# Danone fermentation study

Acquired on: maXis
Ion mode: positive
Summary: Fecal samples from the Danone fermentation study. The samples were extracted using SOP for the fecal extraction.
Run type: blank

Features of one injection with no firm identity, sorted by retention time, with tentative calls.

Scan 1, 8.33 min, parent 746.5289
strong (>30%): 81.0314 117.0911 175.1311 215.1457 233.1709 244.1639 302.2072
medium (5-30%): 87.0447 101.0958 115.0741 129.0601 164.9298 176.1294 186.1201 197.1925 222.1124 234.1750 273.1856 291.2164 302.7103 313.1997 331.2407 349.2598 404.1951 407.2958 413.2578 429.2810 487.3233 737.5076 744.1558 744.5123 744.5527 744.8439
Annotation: By mass alone: 117.0911 C6H13O2+, 87.0447 C4H7O2+.

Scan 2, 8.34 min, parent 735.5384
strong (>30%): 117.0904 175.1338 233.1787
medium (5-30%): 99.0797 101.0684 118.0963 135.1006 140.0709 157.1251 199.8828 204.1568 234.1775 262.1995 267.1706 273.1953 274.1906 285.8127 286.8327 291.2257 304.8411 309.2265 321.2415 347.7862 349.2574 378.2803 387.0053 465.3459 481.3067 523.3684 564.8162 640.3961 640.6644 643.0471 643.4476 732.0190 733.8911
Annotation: By mass alone: 140.0709 C7H10NO2+, 135.1006 C6H15O3+.

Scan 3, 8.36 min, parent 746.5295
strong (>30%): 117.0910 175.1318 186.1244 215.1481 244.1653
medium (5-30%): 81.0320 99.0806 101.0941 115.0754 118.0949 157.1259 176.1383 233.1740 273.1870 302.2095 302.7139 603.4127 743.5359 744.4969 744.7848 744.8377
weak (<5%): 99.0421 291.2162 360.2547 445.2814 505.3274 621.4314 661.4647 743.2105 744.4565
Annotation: By mass alone: 117.0910 C6H13O2+, 115.0754 C6H11O2+, 99.0806 C6H11O+.

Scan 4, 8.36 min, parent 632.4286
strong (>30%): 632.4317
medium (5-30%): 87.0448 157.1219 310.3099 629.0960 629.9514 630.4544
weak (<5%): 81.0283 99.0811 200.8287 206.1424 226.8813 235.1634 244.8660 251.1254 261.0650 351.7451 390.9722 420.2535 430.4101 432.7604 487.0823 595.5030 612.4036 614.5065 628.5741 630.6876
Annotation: Tentative composition C33H63NO8P+. This scan alone may not settle the call.

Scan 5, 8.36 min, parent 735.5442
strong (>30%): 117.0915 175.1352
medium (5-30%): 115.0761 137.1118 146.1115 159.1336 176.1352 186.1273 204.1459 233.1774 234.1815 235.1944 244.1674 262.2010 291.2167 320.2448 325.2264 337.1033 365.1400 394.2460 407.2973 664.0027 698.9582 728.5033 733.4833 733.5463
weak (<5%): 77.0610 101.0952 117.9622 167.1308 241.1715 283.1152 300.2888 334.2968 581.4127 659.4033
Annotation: By mass alone: 117.0915 C6H13O2+, 115.0761 C6H11O2+.

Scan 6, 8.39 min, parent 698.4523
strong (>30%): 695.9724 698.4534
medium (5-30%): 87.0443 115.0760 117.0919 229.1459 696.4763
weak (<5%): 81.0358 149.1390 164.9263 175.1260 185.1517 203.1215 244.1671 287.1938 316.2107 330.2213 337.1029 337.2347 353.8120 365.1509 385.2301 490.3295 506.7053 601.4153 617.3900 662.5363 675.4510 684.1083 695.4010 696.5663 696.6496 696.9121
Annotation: By mass alone: 149.1390 C5H17N4O+, 115.0760 C6H11O2+, 87.0443 C4H7O2+.

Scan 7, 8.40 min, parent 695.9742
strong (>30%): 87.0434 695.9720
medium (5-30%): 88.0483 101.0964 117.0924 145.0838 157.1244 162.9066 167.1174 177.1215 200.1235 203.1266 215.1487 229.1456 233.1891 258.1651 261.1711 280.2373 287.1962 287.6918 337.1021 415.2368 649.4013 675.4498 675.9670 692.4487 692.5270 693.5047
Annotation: Precursor loses HF to 675.9670. By mass alone: 101.0964 C6H13O+, 87.0434 C4H7O2+.

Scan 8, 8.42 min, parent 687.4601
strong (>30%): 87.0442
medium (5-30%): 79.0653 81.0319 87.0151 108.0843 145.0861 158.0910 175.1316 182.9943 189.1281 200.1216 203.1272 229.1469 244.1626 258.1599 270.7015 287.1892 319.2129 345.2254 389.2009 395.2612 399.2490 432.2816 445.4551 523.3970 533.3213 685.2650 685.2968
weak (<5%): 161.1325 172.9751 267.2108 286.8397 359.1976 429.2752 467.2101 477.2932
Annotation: By mass alone: 145.0861 C7H13O3+, 87.0442 C4H7O2+.

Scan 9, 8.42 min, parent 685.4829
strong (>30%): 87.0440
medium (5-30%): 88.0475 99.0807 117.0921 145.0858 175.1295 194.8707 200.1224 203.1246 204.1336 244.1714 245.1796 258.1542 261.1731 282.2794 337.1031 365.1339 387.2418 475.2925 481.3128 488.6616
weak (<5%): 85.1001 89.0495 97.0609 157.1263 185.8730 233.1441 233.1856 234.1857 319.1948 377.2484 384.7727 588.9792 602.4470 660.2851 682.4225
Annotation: By mass alone: 99.0807 C6H11O+, 87.0440 C4H7O2+.

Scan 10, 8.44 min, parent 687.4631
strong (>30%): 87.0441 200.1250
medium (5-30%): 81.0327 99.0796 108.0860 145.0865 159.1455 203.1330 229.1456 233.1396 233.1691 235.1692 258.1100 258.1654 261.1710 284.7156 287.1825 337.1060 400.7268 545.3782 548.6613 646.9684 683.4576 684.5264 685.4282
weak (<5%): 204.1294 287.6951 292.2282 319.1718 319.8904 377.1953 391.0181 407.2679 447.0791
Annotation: By mass alone: 145.0865 C7H13O3+, 87.0441 C4H7O2+.

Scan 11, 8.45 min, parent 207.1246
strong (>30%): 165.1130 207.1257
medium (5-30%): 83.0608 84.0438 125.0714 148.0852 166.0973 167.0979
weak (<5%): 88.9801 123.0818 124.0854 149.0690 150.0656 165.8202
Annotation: Precursor loses C2H2O to 165.1130. By mass alone: 125.0714 C6H9N2O+, 84.0438 C4H6NO+, 83.0608 C4H7N2+.

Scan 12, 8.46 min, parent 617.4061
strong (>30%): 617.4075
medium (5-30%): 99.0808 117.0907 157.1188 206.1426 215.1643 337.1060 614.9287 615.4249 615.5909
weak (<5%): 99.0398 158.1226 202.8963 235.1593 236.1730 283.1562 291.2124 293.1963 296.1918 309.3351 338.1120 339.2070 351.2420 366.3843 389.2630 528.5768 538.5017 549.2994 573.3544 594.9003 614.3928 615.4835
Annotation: Tentative composition C36H57O8+. This scan alone may not settle the call.

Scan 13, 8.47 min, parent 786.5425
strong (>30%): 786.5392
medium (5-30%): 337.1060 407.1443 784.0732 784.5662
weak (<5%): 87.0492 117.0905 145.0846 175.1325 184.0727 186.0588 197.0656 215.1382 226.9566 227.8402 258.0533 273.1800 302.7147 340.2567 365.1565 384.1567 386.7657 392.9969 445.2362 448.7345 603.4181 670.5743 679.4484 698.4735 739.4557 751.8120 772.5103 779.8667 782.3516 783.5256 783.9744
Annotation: Tentative composition C46H77NO7P+. This scan alone may not settle the call.

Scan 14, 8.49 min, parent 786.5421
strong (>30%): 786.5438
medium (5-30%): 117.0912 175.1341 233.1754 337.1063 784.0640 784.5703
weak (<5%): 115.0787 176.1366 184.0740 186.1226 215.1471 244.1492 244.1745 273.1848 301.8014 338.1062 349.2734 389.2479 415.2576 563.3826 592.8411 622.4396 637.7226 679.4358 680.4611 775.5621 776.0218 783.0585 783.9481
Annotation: Tentative composition C46H77NO7P+. This scan alone may not settle the call.

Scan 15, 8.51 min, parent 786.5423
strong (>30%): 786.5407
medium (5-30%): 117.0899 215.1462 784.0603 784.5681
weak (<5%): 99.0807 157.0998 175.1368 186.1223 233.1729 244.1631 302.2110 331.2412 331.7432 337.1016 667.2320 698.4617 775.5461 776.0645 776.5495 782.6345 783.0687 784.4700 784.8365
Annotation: Tentative composition C46H77NO7P+. This scan alone may not settle the call.

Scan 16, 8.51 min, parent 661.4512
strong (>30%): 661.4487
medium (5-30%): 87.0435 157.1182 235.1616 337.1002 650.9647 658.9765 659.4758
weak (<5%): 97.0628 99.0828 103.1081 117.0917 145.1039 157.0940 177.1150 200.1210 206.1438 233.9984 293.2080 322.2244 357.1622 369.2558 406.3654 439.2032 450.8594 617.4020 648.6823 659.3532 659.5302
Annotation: By mass alone: 117.0917 C6H13O2+, 87.0435 C4H7O2+.
